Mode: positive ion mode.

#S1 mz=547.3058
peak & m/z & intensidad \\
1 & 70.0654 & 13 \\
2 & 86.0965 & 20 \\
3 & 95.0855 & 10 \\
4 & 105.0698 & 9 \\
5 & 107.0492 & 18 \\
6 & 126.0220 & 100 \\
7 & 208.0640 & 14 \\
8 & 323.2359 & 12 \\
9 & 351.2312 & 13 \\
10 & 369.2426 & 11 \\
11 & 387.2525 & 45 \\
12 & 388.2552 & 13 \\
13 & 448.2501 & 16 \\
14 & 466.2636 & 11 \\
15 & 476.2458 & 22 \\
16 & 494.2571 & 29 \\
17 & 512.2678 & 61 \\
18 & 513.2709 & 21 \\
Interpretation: Tentative composition C26H47N2O8S+. This ion alone may not settle the call. (p = 0.71). It comes off at 206 s.
Fragment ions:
  70.0654: C4H8N+
  86.0965: C5H12N+
  95.0855: C7H11+
  105.0698: C8H9+
  107.0492: C7H7O+
  126.0220: C2H8NO3S+
  208.0640: C7H14NO4S+
  387.2525: C24H35O4+
  448.2501: C25H38NO4S+
  466.2636: C25H40NO5S+
  476.2458: C26H38NO5S+
  494.2571: C26H40NO6S+
  512.2678: C26H42NO7S+

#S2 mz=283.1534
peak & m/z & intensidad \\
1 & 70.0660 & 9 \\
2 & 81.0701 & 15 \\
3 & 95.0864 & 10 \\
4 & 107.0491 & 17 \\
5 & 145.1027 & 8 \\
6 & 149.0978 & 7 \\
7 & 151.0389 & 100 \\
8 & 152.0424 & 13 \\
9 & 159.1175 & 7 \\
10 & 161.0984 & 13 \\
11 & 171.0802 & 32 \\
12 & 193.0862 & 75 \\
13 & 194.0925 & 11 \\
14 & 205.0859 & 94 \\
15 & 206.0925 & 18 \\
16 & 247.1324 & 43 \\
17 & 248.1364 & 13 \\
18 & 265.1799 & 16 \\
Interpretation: C15H23O5+; most likely C15H22O5 as [M+H]+. No structure assigned. (p = 0.84). It comes off at 207 s.
Fragment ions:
  81.0701: C6H9+
  95.0864: C7H11+
  107.0491: C7H7O+
  151.0389: C8H7O3+
  159.1175: C12H15+
  171.0802: C12H11O+
  193.0862: C11H13O3+
  205.0859: C12H13O3+
  206.0925: C12H14O3+•
  247.1324: C15H19O3+

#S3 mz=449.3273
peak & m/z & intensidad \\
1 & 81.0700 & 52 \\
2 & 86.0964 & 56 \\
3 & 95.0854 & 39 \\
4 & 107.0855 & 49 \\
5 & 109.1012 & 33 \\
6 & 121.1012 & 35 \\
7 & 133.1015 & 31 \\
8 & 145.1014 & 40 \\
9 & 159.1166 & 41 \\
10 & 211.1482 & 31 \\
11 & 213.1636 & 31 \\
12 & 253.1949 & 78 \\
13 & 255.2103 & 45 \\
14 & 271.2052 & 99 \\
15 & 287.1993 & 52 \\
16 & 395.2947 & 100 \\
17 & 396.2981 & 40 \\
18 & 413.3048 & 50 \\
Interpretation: Mass differences fit 2 H2O to 413.3048, 3 H2O to 395.2947. Fragments with one fitting formula: 159.1166 C12H15+, 145.1014 C11H13+, 133.1015 C10H13+, 121.1012 C9H13+, 109.1012 C8H13+, 107.0855 C8H11+, 95.0854 C7H11+, 86.0964 C5H12N+, 81.0700 C6H9+. Commonly read as 86.0964 (leucine or isoleucine immonium), though other structures fit. Ranked ion formulas (unconfirmed): C28H41N4O+ 0.12. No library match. It comes off at 207 s.

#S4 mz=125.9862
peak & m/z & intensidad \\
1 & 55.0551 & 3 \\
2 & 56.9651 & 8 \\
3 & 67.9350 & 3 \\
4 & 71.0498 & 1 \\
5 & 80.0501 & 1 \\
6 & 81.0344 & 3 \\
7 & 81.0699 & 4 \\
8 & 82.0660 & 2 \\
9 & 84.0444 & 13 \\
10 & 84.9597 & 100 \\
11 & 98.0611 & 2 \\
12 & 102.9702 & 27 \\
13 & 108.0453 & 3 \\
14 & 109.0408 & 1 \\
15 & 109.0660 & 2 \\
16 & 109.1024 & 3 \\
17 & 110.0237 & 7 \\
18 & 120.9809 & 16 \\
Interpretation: Likely calcium adduct ion: CaC3H4NO2+. (p = 0.65). It comes off at 208 s.

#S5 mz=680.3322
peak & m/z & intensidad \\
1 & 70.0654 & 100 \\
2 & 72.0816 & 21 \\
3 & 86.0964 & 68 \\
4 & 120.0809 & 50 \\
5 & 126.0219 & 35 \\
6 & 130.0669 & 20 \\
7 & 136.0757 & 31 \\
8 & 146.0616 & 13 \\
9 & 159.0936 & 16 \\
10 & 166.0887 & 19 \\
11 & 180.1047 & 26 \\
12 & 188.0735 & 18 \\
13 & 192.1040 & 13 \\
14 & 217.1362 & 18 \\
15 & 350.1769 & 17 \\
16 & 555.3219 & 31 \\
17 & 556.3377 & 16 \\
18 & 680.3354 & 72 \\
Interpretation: Fragments with one fitting formula: 120.0809 C8H10N+, 86.0964 C5H12N+, 72.0816 C4H10N+, 70.0654 C4H8N+. Commonly read as 120.0809 (phenylalanine immonium), 86.0964 (leucine or isoleucine immonium), 70.0654 (proline immonium), though other structures fit. No formula scored well. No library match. It comes off at 208 s.

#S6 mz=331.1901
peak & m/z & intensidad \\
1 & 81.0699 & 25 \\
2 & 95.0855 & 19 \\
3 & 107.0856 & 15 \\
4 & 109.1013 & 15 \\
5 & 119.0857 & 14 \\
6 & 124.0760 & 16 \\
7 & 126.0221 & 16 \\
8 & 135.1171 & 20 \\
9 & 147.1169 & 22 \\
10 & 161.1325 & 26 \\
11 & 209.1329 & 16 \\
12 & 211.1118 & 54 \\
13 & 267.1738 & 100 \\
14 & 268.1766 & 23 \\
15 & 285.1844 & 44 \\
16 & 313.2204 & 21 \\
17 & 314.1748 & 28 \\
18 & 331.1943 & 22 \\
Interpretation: C20H27O4+; most likely C20H26O4 as [M+H]+. No structure assigned. (p = 0.82). It comes off at 209 s.
Fragment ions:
  81.0699: C6H9+
  95.0855: C7H11+
  107.0856: C8H11+
  109.1013: C8H13+
  119.0857: C9H11+
  135.1171: C10H15+
  147.1169: C11H15+
  161.1325: C12H17+
  209.1329: C16H17+
  211.1118: C15H15O+
  267.1738: C19H23O+
  285.1844: C19H25O2+
  331.1943: C20H27O4+ (precursor)
Structure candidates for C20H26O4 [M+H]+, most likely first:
  0.34 15-Hydroxy-7-oxodehydroabietic acid, CC(C)(O)c1ccc2c(c1)C(=O)CC1C(C)(C(=O)O)CCCC21C
  0.09 C=C1C(=O)C23CCC4C(C)(C(=O)O)CCCC4(C)C2=CCC1(O)C3
  0.07 C=C(CO)c1ccc2c(c1)C(O)CC1C(C)(C(=O)O)CCCC21C
  0.04 C=C1C(=O)C23CC1CC=C2C1(C)CCCC(C)(C(=O)O)C1C(O)C3
  0.46 something else

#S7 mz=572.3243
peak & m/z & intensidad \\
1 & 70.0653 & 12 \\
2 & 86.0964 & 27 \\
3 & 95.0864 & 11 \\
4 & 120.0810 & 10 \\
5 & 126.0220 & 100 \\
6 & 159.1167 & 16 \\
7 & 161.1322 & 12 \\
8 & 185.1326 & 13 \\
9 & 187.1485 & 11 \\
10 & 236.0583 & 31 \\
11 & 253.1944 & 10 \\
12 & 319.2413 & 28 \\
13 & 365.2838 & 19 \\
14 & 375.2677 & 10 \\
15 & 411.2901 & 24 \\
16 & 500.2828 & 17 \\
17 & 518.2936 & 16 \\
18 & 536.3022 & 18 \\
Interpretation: C29H50NO8S+; most likely C29H49NO8S as [M+H]+. No structure assigned. Likely class: Steroids and steroid derivatives. (p = 0.74). It comes off at 209 s.
Fragment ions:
  70.0653: C4H8N+
  86.0964: C5H12N+
  95.0864: C7H11+
  120.0810: C8H10N+
  126.0220: C2H8NO3S+
  159.1167: C12H15+
  161.1322: C12H17+
  185.1326: C14H17+
  187.1485: C14H19+
  236.0583: C8H14NO5S+
  253.1944: C19H25+
  365.2838: C26H37O+
  375.2677: C27H35O+
  500.2828: C29H42NO4S+
  518.2936: C29H44NO5S+
  536.3022: C29H46NO6S+

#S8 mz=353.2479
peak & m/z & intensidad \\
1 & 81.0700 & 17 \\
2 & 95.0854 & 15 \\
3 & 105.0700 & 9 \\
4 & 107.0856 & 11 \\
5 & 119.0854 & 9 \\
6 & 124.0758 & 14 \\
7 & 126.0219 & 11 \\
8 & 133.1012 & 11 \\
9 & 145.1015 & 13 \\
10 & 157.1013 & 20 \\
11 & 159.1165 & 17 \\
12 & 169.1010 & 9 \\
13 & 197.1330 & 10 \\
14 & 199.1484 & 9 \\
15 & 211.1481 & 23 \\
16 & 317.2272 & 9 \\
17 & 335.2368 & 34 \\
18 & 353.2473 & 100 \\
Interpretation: Mass differences fit H2O to 335.2368, 2 H2O to 317.2272. Fragments with one fitting formula: 169.1010 C13H13+, 159.1165 C12H15+, 157.1013 C12H13+, 145.1015 C11H13+, 133.1012 C10H13+, 119.0854 C9H11+, 107.0856 C8H11+, 105.0700 C8H9+, 95.0854 C7H11+, 81.0700 C6H9+. No formula scored well. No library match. It comes off at 210 s.

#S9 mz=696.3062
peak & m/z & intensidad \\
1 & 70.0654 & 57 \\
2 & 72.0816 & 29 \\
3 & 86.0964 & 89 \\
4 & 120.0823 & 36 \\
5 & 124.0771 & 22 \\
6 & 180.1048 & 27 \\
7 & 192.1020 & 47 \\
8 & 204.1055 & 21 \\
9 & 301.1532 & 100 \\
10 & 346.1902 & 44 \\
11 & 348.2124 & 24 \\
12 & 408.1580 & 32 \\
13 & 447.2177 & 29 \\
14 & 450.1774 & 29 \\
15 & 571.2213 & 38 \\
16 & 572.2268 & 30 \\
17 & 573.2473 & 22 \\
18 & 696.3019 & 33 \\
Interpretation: C35H46N5O8S+; most likely C35H45N5O8S as [M+H]+. No structure assigned. Likely class: Tetrapyrroles and derivatives. (p = 0.77). It comes off at 210 s.
Fragment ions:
  70.0654: C4H8N+
  72.0816: C4H10N+
  86.0964: C5H12N+
  180.1048: C7H18NO2S+
  192.1020: C11H14NO2+
  204.1055: C9H18NO2S+
  450.1774: C23H24N5O5+
  571.2213: C28H35N4O7S+
  572.2268: C33H34NO8+
  696.3019: C35H46N5O8S+ (precursor)

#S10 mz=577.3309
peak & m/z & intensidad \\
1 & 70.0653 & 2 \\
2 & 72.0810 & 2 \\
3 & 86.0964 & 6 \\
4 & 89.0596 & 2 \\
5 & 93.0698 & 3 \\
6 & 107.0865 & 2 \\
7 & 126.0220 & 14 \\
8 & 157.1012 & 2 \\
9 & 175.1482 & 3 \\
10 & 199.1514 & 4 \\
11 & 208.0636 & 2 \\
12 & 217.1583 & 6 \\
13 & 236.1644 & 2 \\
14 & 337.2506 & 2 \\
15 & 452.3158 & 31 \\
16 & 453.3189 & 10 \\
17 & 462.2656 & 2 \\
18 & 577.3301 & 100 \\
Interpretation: Tentative composition C31H49N2O6S+. Likely class: Steroids and steroid derivatives. (p = 0.76). It comes off at 210 s.
Fragment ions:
  70.0653: C4H8N+
  72.0810: C4H10N+
  86.0964: C5H12N+
  93.0698: C7H9+
  107.0865: C8H11+
  126.0220: C2H8NO3S+
  157.1012: C12H13+
  175.1482: C13H19+
  199.1514: C12H23S+
  208.0636: C7H14NO4S+
  217.1583: C15H21O+
  236.1644: C14H22NO2+
  452.3158: C29H42NO3+
  577.3301: C31H49N2O6S+ (precursor)

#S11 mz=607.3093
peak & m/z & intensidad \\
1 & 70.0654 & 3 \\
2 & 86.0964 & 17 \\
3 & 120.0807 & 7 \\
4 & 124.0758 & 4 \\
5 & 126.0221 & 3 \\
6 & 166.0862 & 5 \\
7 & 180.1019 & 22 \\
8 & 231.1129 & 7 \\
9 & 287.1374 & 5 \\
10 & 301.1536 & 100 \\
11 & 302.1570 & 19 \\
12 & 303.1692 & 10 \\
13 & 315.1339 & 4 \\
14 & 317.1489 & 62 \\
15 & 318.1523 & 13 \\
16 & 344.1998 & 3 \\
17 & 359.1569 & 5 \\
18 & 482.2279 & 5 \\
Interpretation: C33H43N4O7+; most likely C33H42N4O7 as [M+H]+. No structure assigned. Likely class: Tetrapyrroles and derivatives. (p = 0.73). It comes off at 210 s.
Fragment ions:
  86.0964: C5H12N+
  120.0807: C8H10N+
  166.0862: C9H12NO2+
  180.1019: C10H14NO2+
  231.1129: C13H15N2O2+
  287.1374: C16H19N2O3+
  301.1536: C17H21N2O3+
  303.1692: C17H23N2O3+
  315.1339: C17H19N2O4+
  317.1489: C17H21N2O4+
  359.1569: C14H23N4O7+
  482.2279: C26H32N3O6+

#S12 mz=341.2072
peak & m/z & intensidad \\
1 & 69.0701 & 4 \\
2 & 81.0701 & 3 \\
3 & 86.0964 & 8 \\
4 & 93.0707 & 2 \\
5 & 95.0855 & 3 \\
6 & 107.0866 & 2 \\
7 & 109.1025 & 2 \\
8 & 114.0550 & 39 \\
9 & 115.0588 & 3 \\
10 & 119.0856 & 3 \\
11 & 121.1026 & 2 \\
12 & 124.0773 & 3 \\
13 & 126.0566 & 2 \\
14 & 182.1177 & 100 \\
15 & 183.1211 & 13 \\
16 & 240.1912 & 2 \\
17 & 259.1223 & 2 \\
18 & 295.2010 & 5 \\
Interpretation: C17H29N2O5+; most likely C17H28N2O5 as [M+H]+. No structure assigned. Likely class: Carboxylic acids and derivatives. A better scan would help confirm this. (p = 0.84). It comes off at 211 s.
Fragment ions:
  86.0964: C5H12N+
  114.0550: C5H8NO2+
  182.1177: C10H16NO2+
  295.2010: C16H27N2O3+

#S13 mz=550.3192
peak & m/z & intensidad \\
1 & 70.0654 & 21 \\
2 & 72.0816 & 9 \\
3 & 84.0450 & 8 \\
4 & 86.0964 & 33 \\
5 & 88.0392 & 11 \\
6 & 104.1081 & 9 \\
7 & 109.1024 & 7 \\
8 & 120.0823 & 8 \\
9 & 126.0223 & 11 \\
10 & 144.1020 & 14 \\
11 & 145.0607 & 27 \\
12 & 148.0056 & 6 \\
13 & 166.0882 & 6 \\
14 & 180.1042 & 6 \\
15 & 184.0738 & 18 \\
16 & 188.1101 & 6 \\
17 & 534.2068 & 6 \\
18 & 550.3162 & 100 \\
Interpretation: Fragments with one fitting formula: 145.0607 C5H9N2O3+, 104.1081 C5H14NO+, 88.0392 C3H6NO2+, 86.0964 C5H12N+, 84.0450 C4H6NO+, 72.0816 C4H10N+, 70.0654 C4H8N+. Commonly read as 104.1081 (choline), 84.0450 (glutamate or glutamine fragment), 70.0654 (proline immonium), though other structures fit. No formula scored well. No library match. It comes off at 211 s.

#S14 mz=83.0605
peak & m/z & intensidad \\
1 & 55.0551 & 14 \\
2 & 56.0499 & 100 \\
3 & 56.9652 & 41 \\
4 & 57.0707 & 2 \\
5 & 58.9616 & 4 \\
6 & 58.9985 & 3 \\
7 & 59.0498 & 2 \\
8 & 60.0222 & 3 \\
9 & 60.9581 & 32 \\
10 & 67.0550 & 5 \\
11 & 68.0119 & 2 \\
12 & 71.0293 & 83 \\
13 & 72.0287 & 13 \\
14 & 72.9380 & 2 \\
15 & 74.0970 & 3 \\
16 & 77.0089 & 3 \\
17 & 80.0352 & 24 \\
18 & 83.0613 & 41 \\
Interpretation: Composition C4H7N2+; not identified further. A better scan would help confirm this. Some main peaks are unassigned, so the spectrum may be mixed. It comes off at 212 s.

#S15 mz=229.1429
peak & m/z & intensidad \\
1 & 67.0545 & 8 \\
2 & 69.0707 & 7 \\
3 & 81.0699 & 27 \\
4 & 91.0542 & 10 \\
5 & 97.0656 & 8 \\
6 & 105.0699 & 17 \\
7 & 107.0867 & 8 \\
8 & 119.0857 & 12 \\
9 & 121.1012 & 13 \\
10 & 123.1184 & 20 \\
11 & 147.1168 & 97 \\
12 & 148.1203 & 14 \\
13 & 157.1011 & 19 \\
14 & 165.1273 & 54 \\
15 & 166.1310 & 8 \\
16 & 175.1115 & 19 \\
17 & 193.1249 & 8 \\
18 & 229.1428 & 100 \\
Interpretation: Probably FA 12:2;O2, C12H20O4, as [M+H]+. (p = 0.77). It comes off at 216 s.
Fragment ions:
  67.0545: C5H7+
  69.0707: C5H9+
  81.0699: C6H9+
  91.0542: C7H7+
  97.0656: C6H9O+
  105.0699: C8H9+
  119.0857: C9H11+
  121.1012: C9H13+
  147.1168: C11H15+
  157.1011: C12H13+
  165.1273: C11H17O+
  175.1115: C12H15O+
  229.1428: C12H21O4+ (precursor)

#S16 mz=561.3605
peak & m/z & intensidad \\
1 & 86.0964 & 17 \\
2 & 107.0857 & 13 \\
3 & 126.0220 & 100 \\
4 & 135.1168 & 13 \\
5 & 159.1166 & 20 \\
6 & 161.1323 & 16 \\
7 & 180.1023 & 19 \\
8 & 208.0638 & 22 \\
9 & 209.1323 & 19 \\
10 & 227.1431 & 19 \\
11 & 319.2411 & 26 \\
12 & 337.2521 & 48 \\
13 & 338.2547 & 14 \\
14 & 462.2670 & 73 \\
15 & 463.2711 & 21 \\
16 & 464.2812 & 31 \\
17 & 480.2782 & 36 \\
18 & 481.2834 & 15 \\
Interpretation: Tentative composition C28H53N2O7S+. A better scan would help confirm this. (p = 0.71). It comes off at 216 s.
Fragment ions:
  86.0964: C5H12N+
  107.0857: C8H11+
  126.0220: C2H8NO3S+
  135.1168: C10H15+
  159.1166: C12H15+
  161.1323: C12H17+
  180.1023: C10H14NO2+
  208.0638: C7H14NO4S+
  227.1431: C16H19O+
  319.2411: C16H35N2O2S+
  337.2521: C16H37N2O3S+
  462.2670: C26H40NO4S+
  464.2812: C26H42NO4S+
  480.2782: C26H42NO5S+

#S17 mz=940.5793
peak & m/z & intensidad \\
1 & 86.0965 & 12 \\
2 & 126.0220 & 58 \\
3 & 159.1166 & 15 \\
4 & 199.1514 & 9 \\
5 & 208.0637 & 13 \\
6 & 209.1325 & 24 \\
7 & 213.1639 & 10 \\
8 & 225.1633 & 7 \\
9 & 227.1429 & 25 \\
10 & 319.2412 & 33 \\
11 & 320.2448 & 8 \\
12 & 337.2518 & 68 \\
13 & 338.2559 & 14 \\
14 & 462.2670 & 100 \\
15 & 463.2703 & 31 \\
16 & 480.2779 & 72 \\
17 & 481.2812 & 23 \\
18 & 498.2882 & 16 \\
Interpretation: Fragments with one fitting formula: 159.1166 C12H15+, 86.0965 C5H12N+. No formula scored well. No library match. It comes off at 217 s.

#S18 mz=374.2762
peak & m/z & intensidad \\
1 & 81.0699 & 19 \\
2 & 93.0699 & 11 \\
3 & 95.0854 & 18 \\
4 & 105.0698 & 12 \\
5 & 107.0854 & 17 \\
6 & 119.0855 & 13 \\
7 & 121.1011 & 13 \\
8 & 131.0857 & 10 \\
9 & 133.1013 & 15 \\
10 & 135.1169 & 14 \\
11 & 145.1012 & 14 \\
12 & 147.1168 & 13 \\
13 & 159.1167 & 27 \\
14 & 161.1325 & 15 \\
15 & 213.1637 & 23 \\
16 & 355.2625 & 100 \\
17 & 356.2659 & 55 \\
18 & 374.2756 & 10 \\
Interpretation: Composition C24H37O3+; not identified further. Likely class: Steroids and steroid derivatives. The selected precursor is its M+1 isotope peak. (p = 0.95). It comes off at 218 s.

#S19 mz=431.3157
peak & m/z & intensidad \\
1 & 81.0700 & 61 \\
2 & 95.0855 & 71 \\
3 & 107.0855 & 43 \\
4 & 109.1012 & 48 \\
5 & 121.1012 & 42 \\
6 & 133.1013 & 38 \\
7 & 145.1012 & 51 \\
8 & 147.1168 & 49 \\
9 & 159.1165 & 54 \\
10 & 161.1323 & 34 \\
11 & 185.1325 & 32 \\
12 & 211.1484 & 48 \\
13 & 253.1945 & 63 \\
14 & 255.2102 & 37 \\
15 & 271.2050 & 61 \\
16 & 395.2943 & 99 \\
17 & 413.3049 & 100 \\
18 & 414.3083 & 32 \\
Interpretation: Mass differences fit H2O to 413.3049, 2 H2O to 395.2943. Fragments with one fitting formula: 161.1323 C12H17+, 159.1165 C12H15+, 147.1168 C11H15+, 145.1012 C11H13+, 133.1013 C10H13+, 121.1012 C9H13+, 109.1012 C8H13+, 107.0855 C8H11+, 95.0855 C7H11+, 81.0700 C6H9+. No formula scored well. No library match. It comes off at 219 s.

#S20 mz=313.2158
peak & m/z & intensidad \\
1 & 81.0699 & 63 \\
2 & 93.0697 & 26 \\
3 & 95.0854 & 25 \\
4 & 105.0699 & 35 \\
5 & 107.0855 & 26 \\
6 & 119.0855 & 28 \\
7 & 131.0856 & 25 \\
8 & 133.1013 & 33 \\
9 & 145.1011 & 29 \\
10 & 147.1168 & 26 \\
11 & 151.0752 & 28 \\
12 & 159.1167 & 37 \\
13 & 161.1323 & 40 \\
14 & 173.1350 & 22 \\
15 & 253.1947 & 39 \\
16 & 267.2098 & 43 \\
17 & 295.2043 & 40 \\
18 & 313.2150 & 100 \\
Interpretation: Mass differences fit H2O to 295.2043, CH2O2 to 267.2098, C2H4O2 to 253.1947. Fragments with one fitting formula: 161.1323 C12H17+, 159.1167 C12H15+, 147.1168 C11H15+, 145.1011 C11H13+, 133.1013 C10H13+, 131.0856 C10H11+, 119.0855 C9H11+, 107.0855 C8H11+, 105.0699 C8H9+, 95.0854 C7H11+, 93.0697 C7H9+, 81.0699 C6H9+. No formula scored well. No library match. It comes off at 219 s.

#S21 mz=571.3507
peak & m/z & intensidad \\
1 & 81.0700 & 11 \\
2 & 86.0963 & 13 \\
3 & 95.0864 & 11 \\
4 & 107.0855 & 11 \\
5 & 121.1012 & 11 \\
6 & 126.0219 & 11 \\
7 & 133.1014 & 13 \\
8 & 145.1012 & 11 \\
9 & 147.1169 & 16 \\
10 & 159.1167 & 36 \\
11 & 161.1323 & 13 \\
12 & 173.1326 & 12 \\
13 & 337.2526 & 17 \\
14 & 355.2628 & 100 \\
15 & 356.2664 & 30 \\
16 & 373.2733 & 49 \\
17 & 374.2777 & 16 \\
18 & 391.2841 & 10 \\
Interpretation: Fragments with one fitting formula: 173.1326 C13H17+, 161.1323 C12H17+, 159.1167 C12H15+, 147.1169 C11H15+, 145.1012 C11H13+, 133.1014 C10H13+, 121.1012 C9H13+, 107.0855 C8H11+, 95.0864 C7H11+, 86.0963 C5H12N+, 81.0700 C6H9+. No formula scored well. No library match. It comes off at 219 s.

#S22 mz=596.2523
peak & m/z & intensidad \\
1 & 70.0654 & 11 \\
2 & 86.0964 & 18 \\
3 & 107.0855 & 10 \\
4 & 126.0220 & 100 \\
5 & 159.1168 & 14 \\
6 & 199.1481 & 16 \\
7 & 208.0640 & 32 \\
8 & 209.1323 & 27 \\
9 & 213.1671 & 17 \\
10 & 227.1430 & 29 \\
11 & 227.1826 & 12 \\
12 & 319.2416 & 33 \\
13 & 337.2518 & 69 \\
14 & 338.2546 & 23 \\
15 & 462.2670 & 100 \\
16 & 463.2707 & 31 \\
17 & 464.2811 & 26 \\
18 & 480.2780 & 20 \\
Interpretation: Tentatively 3-Sulfocholyltaurine, CC(CCC(=O)NCCS(=O)(=O)O)C1CCC2C3C(O)CC4CC(OS(=O)(=O)O)CCC4(C)C3CC(O)C12C or a related isomer (C26H45NO10S2, [M+H]+). Likely class: Steroids and steroid derivatives. (p = 0.52). It comes off at 219 s.
Fragment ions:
  70.0654: C4H8N+
  86.0964: C5H12N+
  107.0855: C8H11+
  126.0220: C2H8NO3S+
  159.1168: C12H15+
  199.1481: C15H19+
  208.0640: C7H14NO4S+
  209.1323: C16H17+
  213.1671: C13H25S+
  227.1430: C16H19O+
  227.1826: C14H27S+
  319.2416: C24H31+
  337.2518: C24H33O+
  462.2670: C22H40NO9+
Structure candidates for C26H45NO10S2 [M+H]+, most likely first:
  0.40 3-Sulfocholyltaurine, CC(CCC(=O)NCCS(=O)(=O)O)C1CCC2C3C(O)CC4CC(OS(=O)(=O)O)CCC4(C)C3CC(O)C12C
  0.13 CC(CCC(=O)NCCS(=O)(=O)O)C1CCC2C3C(OS(=O)(=O)O)CC4CC(O)CCC4(C)C3CC(O)C12C
  0.06 CC(CCC(=O)NCCS(=O)(=O)O)C1CCC2C3C(OS(=O)(=O)O)C(O)C4CC(O)CCC4(C)C3CCC12C
  0.41 something else

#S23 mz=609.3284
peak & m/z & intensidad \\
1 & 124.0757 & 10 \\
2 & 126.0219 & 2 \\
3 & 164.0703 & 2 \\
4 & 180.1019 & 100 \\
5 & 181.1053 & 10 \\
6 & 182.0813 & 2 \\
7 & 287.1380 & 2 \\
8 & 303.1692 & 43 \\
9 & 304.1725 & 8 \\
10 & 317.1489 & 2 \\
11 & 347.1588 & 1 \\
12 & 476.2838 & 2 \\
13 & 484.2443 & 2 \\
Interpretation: Tentative composition C33H45N4O7+. Likely class: Tetrapyrroles and derivatives. (p = 0.87). It comes off at 220 s.
Fragment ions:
  124.0757: C7H10NO+
  180.1019: C10H14NO2+
  303.1692: C17H23N2O3+

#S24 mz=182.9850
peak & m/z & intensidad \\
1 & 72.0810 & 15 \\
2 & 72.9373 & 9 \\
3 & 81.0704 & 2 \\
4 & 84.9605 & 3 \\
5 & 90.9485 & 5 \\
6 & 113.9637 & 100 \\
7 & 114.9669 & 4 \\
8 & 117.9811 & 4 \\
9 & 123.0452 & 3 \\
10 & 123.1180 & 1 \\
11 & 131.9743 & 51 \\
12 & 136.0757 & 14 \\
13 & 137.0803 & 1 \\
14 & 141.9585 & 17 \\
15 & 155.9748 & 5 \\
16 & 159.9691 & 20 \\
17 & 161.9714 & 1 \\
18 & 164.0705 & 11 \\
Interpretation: Likely inorganic or metal-containing ion. (p = 0.80). It comes off at 220 s.

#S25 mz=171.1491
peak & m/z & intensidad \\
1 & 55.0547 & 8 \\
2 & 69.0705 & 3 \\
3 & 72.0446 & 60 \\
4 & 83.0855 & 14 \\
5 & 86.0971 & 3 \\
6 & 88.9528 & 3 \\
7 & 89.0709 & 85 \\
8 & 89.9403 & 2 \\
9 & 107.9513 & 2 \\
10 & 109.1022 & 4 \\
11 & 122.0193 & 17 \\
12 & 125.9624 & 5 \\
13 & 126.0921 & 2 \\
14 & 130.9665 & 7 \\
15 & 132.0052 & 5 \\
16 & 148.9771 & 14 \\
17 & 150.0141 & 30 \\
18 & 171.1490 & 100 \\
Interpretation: [M+H]+ of C9H18N2O; best candidate, uncertain: 3-Cyclohexyl-1,1-dimethylurea, CN(C)C(=O)NC1CCCCC1. Likely class: Organic carbonic acids and derivatives. (p = 0.63). It comes off at 221 s.
Fragment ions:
  55.0547: C4H7+
  69.0705: C5H9+
  72.0446: C3H6NO+
  83.0855: C6H11+
  86.0971: C5H12N+
  89.0709: C3H9N2O+
  109.1022: C8H13+
  171.1490: C9H19N2O+ (precursor)
Structure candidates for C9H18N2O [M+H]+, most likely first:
  0.63 3-Cyclohexyl-1,1-dimethylurea, CN(C)C(=O)NC1CCCCC1
  0.37 something else

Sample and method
Source: Mus musculus
Instrument: Q-Exactive
Preparation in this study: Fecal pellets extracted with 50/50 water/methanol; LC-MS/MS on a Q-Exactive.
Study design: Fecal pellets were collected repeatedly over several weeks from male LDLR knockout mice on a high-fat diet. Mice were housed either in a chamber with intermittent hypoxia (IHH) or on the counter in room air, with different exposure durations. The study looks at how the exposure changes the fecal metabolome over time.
Dose: 4 weeks
Time: collection 8
Medium: high-fat diet
Material: feces
Genotype: LDLR knockout
Cage: 9
Latitude and longitude as deposited: 32.84 N, 117.26 W
Treatment: intermittent hypoxia (IHH)
Extract: 50/50 water/methanol
Setting: In chamber
Dataset: Mouse Fecal Metabolites
